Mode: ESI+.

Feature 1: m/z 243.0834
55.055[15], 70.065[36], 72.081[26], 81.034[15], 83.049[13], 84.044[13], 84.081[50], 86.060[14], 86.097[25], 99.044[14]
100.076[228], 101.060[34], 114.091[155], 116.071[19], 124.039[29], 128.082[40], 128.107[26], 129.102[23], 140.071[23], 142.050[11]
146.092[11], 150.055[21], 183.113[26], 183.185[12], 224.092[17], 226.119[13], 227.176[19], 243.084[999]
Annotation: Small ions: 86.060 C4H8NO+, 84.044 C4H6NO+, 55.055 C4H7+. Formula: undetermined. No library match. RT = 26 s

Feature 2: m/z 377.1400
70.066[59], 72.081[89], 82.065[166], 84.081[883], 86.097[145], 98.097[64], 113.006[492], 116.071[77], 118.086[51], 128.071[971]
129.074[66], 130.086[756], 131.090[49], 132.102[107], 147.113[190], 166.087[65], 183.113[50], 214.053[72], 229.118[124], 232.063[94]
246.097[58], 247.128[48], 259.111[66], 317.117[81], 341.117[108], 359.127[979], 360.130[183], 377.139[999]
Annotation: Mass differences fit 2 H2O to 341.117. Small ions: 118.086 C5H12NO2+, 116.071 C5H10NO2+, 98.097 C6H12N+, 86.097 C5H12N+, 84.081 C5H10N+, 82.065 C5H8N+, 72.081 C4H10N+, 70.066 C4H8N+. Possible markers: 84.081 (lysine or pipecolate immonium). Formula: undetermined. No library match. RT = 27 s

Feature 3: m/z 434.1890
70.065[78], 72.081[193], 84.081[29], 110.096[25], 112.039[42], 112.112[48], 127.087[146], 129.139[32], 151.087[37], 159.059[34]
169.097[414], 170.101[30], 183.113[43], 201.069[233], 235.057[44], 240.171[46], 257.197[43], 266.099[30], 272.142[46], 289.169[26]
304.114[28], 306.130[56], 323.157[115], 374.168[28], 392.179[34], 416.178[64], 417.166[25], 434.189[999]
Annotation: Likely formula C17H31N5O4S2 ([M+H]+, ion C17H32N5O4S2+). Estimated probability 0.87. RT = 27 s.
Fragment ions: 70.065 = C4H8N+; 72.081 = C4H10N+; 84.081 = C5H10N+; 110.096 = C7H12N+; 112.039 = C5H6NO2+; 112.112 = C7H14N+; 127.087 = C6H11N2O+; 129.139 = C7H17N2+; 151.087 = C8H11N2O+; 159.059 = C6H11N2OS+; 169.097 = C8H13N2O2+; 183.113 = C9H15N2O2+; 240.171 = C12H22N3O2+; 257.197 = C12H25N4O2+; 266.099 = C9H20N3O2S2+; 272.142 = C12H22N3O2S+; 289.169 = C12H25N4O2S+; 304.114 = C12H22N3O2S2+; 306.130 = C12H24N3O2S2+; 323.157 = C12H27N4O2S2+; 374.168 = C15H28N5O2S2+; 392.179 = C15H30N5O3S2+; 416.178 = C17H30N5O3S2+; 434.189 = precursor

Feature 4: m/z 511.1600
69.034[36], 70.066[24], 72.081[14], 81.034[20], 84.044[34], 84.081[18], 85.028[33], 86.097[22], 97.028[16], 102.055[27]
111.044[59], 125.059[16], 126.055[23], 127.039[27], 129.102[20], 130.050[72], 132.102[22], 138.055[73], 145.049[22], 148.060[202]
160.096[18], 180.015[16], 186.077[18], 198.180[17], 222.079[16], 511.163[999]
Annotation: Small ions: 130.050 C5H8NO3+, 102.055 C4H8NO2+, 86.097 C5H12N+, 85.028 C4H5O2+, 84.081 C5H10N+, 84.044 C4H6NO+, 72.081 C4H10N+, 70.066 C4H8N+. Possible markers: 84.044 (glutamate or glutamine fragment). Formula: undetermined. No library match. RT = 29 s

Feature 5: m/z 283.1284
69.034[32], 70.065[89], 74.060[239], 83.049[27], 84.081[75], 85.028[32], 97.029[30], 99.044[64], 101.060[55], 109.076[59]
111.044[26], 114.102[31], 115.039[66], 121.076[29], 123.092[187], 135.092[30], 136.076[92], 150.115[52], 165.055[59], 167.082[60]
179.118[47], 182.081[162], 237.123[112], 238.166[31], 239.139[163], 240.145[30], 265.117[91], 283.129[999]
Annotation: Likely Thr-Tyr, CC(O)C(N)C(=O)NC(Cc1ccc(O)cc1)C(=O)O or a close isomer (C13H18N2O5, [M+H]+). Estimated probability 0.72. RT = 29 s.
Chance of each structure for C13H18N2O5 [M+H]+: Thr-Tyr, CC(O)C(N)C(=O)NC(Cc1ccc(O)cc1)C(=O)O: 0.72; not listed: 0.28
Fragment ions: 69.034 = C4H5O+; 70.065 = C4H8N+; 74.060 = C3H8NO+; 83.049 = C5H7O+; 84.081 = C5H10N+; 85.028 = C4H5O2+; 97.029 = C5H5O2+; 99.044 = C5H7O2+; 101.060 = C5H9O2+; 109.076 = C6H9N2+; 111.044 = C6H7O2+; 115.039 = C5H7O3+; 121.076 = C7H9N2+; 123.092 = C7H11N2+; 135.092 = C8H11N2+; 136.076 = C8H10NO+; 150.115 = C9H14N2+•; 165.055 = C9H9O3+; 167.082 = C8H11N2O2+; 179.118 = C10H15N2O+; 182.081 = C9H12NO3+; 237.123 = C12H17N2O3+; 239.139 = C12H19N2O3+; 265.117 = C13H17N2O4+; 283.129 = precursor

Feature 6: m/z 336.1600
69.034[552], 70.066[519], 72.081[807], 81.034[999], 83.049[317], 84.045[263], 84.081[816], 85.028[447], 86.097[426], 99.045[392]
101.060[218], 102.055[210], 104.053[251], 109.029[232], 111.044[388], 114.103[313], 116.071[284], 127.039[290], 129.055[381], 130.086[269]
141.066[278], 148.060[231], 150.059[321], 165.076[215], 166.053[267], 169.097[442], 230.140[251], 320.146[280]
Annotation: Small ions: 116.071 C5H10NO2+, 102.055 C4H8NO2+, 86.097 C5H12N+, 85.028 C4H5O2+, 84.081 C5H10N+, 84.045 C4H6NO+, 72.081 C4H10N+, 70.066 C4H8N+. Possible markers: 86.097 (leucine or isoleucine immonium), 84.081 (lysine or pipecolate immonium), 84.045 (glutamate or glutamine fragment). Formula: undetermined. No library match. RT = 29 s

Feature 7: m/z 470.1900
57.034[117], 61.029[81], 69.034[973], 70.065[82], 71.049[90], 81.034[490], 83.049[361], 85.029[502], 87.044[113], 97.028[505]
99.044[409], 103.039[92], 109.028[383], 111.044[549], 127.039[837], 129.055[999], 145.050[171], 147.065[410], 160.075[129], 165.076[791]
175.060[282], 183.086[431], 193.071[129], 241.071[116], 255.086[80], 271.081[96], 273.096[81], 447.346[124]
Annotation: Best ion formula, uncertain: C18H32NO13+. This ion alone may not settle the call. Estimated probability 0.68. RT = 29 s.
Fragment ions: 57.034 = C3H5O+; 61.029 = C2H5O2+; 69.034 = C4H5O+; 70.065 = C4H8N+; 71.049 = C4H7O+; 81.034 = C5H5O+; 83.049 = C5H7O+; 85.029 = C4H5O2+; 87.044 = C4H7O2+; 97.028 = C5H5O2+; 99.044 = C5H7O2+; 103.039 = C4H7O3+; 109.028 = C6H5O2+; 111.044 = C6H7O2+; 127.039 = C6H7O3+; 129.055 = C6H9O3+; 145.050 = C6H9O4+; 147.065 = C6H11O4+; 160.075 = C10H10NO+; 165.076 = C6H13O5+; 175.060 = C7H11O5+; 183.086 = C6H15O6+; 193.071 = C7H13O6+; 241.071 = C11H13O6+; 255.086 = C12H15O6+; 273.096 = C12H17O7+

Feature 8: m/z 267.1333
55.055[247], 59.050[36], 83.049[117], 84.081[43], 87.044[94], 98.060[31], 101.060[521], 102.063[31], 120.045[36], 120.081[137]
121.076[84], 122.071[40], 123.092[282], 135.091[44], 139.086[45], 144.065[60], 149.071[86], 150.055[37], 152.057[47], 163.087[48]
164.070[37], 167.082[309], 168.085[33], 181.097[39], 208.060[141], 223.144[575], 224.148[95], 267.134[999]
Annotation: Best ion formula, uncertain: C13H19N2O4+. This spectrum alone may not be enough to confirm it. Estimated probability 0.70. RT = 30 s.
Chance of each structure for C13H18N2O4 [M+H]+: 2-(4-aminobutanoylamino)-3-(4-hydroxyphenyl)propanoic acid, NCCCC(=O)NC(Cc1ccc(O)cc1)C(=O)O: 0.15; CC(CC(N)=O)NC(Cc1ccc(O)cc1)C(=O)O: 0.05; not listed: 0.80
Fragment ions: 55.055 = C4H7+; 59.050 = C3H7O+; 83.049 = C5H7O+; 84.081 = C5H10N+; 87.044 = C4H7O2+; 98.060 = C5H8NO+; 101.060 = C5H9O2+; 120.045 = C7H6NO+; 120.081 = C8H10N+; 121.076 = C7H9N2+; 123.092 = C7H11N2+; 135.091 = C8H11N2+; 139.086 = C7H11N2O+; 144.065 = C6H10NO3+; 149.071 = C8H9N2O+; 150.055 = C8H8NO2+; 163.087 = C9H11N2O+; 164.070 = C9H10NO2+; 167.082 = C8H11N2O2+; 181.097 = C9H13N2O2+; 208.060 = C10H10NO4+; 223.144 = C12H19N2O2+; 267.134 = precursor

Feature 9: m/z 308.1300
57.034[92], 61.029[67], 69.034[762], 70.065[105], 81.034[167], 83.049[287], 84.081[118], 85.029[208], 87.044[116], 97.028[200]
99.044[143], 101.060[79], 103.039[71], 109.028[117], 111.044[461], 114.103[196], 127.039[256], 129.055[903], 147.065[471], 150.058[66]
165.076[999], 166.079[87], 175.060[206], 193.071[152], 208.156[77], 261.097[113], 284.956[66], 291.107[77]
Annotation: Small ions: 103.039 C4H7O3+, 87.044 C4H7O2+, 85.029 C4H5O2+, 84.081 C5H10N+, 70.065 C4H8N+, 61.029 C2H5O2+, 57.034 C3H5O+. Formula: undetermined. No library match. RT = 30 s

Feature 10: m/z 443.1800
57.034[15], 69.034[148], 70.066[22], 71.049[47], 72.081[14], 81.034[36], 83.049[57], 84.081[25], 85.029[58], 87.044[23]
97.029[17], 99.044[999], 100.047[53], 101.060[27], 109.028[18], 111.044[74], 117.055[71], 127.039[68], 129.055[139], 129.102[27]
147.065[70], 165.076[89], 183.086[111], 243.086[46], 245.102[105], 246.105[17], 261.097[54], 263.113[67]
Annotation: Best ion formula, uncertain: C18H27N4O9+. A better scan would help confirm this. Estimated probability 0.68. RT = 30 s.
Chance of each structure for C18H26N4O9 [M+H]+: NC(CO)C(=O)NC(CO)C(=O)NC(CO)C(=O)NC(Cc1ccc(O)cc1)C(=O)O (in silico): 0.13; not listed: 0.87
Fragment ions: 69.034 = C4H5O+; 71.049 = C4H7O+; 83.049 = C5H7O+; 85.029 = C4H5O2+; 99.044 = C5H7O2+; 111.044 = C6H7O2+; 117.055 = C5H9O3+; 127.039 = C6H7O3+; 129.055 = C6H9O3+; 147.065 = C6H11O4+; 165.076 = C6H13O5+

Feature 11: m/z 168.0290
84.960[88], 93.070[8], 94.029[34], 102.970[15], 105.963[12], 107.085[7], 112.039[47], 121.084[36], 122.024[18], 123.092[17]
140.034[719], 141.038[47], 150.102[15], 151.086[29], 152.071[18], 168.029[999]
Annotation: Tentatively 2,6-Pyridinedicarboxylic acid, O=C(O)c1cccc(C(=O)O)n1 (C7H5NO4, [M+H]+). Likely class: Pyridines and derivatives. A better scan would help confirm this. Estimated probability 0.67. RT = 30 s.
Chance of each structure for C7H5NO4 [M+H]+: 2,6-Pyridinedicarboxylic acid, O=C(O)c1cccc(C(=O)O)n1: 0.67; not listed: 0.33
Fragment ions: 94.029 = C5H4NO+; 112.039 = C5H6NO2+; 140.034 = C6H6NO3+; 168.029 = precursor

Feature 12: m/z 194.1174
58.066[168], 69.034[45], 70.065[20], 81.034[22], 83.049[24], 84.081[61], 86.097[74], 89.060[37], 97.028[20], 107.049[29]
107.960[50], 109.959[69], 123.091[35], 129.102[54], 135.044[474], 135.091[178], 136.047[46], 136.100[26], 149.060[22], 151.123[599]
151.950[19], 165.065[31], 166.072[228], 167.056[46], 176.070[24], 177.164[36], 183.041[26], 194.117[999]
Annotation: Likely formula C11H15NO2 ([M+H]+, ion C11H16NO2+). RT = 31 s

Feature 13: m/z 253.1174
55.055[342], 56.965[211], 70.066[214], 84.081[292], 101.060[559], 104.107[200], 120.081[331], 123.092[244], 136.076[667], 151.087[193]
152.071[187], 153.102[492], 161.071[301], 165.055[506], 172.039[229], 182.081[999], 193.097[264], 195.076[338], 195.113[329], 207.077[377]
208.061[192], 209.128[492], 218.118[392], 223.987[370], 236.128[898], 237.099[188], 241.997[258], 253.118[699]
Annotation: Likely formula C12H16N2O4 ([M+H]+, ion C12H17N2O4+). Estimated probability 0.84. RT = 31 s.
Chance of each structure for C12H16N2O4 [M+H]+: CC(N)C(=O)NC(Cc1ccc(O)cc1)C(=O)O: 0.30; H-Beta-Ala-Tyr-OH, NCCC(=O)NC(Cc1ccc(O)cc1)C(=O)O: 0.09; CNCC(=O)NC(Cc1ccc(O)cc1)C(=O)O: 0.06; not listed: 0.55
Fragment ions: 55.055 = C4H7+; 70.066 = C4H8N+; 84.081 = C5H10N+; 101.060 = C5H9O2+; 120.081 = C8H10N+; 123.092 = C7H11N2+; 136.076 = C8H10NO+; 151.087 = C8H11N2O+; 152.071 = C8H10NO2+; 153.102 = C8H13N2O+; 161.071 = C9H9N2O+; 165.055 = C9H9O3+; 172.039 = C10H6NO2+; 182.081 = C9H12NO3+; 193.097 = C10H13N2O2+; 195.076 = C9H11N2O3+; 195.113 = C10H15N2O2+; 207.077 = C10H11N2O3+; 208.061 = C10H10NO4+; 209.128 = C11H17N2O2+; 237.099 = C12H15NO4+•; 253.118 = precursor

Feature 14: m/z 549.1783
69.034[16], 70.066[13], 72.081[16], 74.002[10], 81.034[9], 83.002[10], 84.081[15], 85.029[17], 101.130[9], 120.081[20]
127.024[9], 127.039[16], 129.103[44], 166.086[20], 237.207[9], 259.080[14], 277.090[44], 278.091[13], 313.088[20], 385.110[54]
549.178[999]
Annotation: Small ions: 120.081 C8H10N+, 85.029 C4H5O2+, 84.081 C5H10N+, 72.081 C4H10N+, 70.066 C4H8N+. Possible markers: 120.081 (phenylalanine immonium), 84.081 (lysine or pipecolate immonium), 70.066 (proline immonium). Formula: undetermined. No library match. RT = 31 s

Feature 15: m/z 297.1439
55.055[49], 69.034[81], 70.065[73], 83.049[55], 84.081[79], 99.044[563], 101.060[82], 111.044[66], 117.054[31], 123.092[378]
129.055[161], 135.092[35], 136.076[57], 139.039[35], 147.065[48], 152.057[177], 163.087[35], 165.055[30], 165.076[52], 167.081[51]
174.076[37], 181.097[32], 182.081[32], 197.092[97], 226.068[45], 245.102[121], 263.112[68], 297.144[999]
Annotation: Best ion formula, uncertain: C14H21N2O5+. A better scan would help confirm this. Estimated probability 0.64. RT = 32 s.
Fragment ions: 55.055 = C4H7+; 69.034 = C4H5O+; 70.065 = C4H8N+; 83.049 = C5H7O+; 84.081 = C5H10N+; 99.044 = C5H7O2+; 101.060 = C5H9O2+; 111.044 = C6H7O2+; 117.054 = C5H9O3+; 123.092 = C7H11N2+; 129.055 = C6H9O3+; 135.092 = C8H11N2+; 136.076 = C8H10NO+; 139.039 = C7H7O3+; 147.065 = C6H11O4+; 152.057 = C7H8N2O2+•; 163.087 = C9H11N2O+; 165.055 = C9H9O3+; 165.076 = C6H13O5+; 167.081 = C8H11N2O2+; 174.076 = C7H12NO4+; 181.097 = C9H13N2O2+; 182.081 = C9H12NO3+; 197.092 = C9H13N2O3+; 297.144 = precursor

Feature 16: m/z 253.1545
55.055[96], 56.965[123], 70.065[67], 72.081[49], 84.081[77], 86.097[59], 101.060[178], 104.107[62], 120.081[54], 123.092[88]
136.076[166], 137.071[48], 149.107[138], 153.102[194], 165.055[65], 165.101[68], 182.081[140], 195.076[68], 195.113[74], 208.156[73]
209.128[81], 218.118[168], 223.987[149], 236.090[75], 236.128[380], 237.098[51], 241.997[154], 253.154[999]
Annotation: Tentatively NCCCCNC(Cc1ccc(O)cc1)C(=O)O (C13H20N2O3, [M+H]+). Estimated probability 0.68. RT = 32 s.
Chance of each structure for C13H20N2O3 [M+H]+: NCCCCNC(Cc1ccc(O)cc1)C(=O)O: 0.68; not listed: 0.32
Fragment ions: 55.055 = C4H7+; 70.065 = C4H8N+; 72.081 = C4H10N+; 84.081 = C5H10N+; 86.097 = C5H12N+; 101.060 = C5H9O2+; 104.107 = C5H14NO+; 120.081 = C8H10N+; 123.092 = C7H11N2+; 136.076 = C8H10NO+; 137.071 = C7H9N2O+; 149.107 = C9H13N2+; 153.102 = C8H13N2O+; 165.055 = C9H9O3+; 182.081 = C9H12NO3+; 195.076 = C9H11N2O3+; 195.113 = C10H15N2O2+; 208.156 = C12H20N2O+•; 209.128 = C11H17N2O2+; 218.118 = C13H16NO2+; 236.128 = C13H18NO3+; 253.154 = precursor

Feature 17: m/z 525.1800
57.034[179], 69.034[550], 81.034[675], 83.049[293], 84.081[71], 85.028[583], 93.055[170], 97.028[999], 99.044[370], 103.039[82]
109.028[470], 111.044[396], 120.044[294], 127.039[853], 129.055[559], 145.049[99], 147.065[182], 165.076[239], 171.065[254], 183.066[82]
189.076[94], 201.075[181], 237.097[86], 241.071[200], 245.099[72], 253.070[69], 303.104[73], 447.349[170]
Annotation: Mass differences fit C12H20O10 to 201.075. Small ions: 103.039 C4H7O3+, 93.055 C3H9O3+, 85.028 C4H5O2+, 84.081 C5H10N+, 57.034 C3H5O+. Tentative formulas, best first: C21H33O15+, score 0.43. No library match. RT = 33 s

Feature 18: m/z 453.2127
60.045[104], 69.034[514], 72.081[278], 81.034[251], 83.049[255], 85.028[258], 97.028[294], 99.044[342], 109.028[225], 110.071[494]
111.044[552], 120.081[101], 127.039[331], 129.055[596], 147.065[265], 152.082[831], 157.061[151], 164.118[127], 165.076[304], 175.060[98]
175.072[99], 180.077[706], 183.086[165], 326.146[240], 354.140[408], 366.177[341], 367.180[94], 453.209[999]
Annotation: Small ions: 120.081 C8H10N+, 85.028 C4H5O2+, 72.081 C4H10N+, 60.045 C2H6NO+. Formula: undetermined. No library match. RT = 33 s

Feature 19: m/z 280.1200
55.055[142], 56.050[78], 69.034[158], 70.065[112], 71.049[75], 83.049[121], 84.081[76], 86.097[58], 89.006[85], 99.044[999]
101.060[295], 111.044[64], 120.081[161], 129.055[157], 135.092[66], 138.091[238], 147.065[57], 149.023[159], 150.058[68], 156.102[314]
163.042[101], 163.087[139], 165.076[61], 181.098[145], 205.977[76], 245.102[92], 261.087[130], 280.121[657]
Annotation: Tentative formulas, best first: C11H22NO5S+, score 0.71. If right, neutral C11H21NO5S, [M+H]+. If C11H22NO5S+: main product ions: 165.076 C6H13O5+, 163.042 C6H11O3S+, 156.102 C8H14NO2+, 150.058 C5H12NO2S+, 149.023 C8H5O3+, 147.065 C6H11O4+, 138.091 C8H12NO+, 129.055 C6H9O3+, 120.081 C8H10N+, 111.044 C6H7O2+, 101.060 C5H9O2+, 99.044 C5H7O2+, 89.006 C3H5OS+, 86.097 C5H12N+, 84.081 C5H10N+, 83.049 C5H7O+, 71.049 C4H7O+, 70.065 C4H8N+, 69.034 C4H5O+, 56.050 C3H6N+, 55.055 C4H7+. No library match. RT = 33 s

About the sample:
Source: Rattus norvegicus
Acquired on: Q Exactive
Preparation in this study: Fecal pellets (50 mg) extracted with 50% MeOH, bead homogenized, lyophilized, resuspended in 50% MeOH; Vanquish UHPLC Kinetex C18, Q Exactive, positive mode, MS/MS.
Material: feces
Title: ONR RatStudy
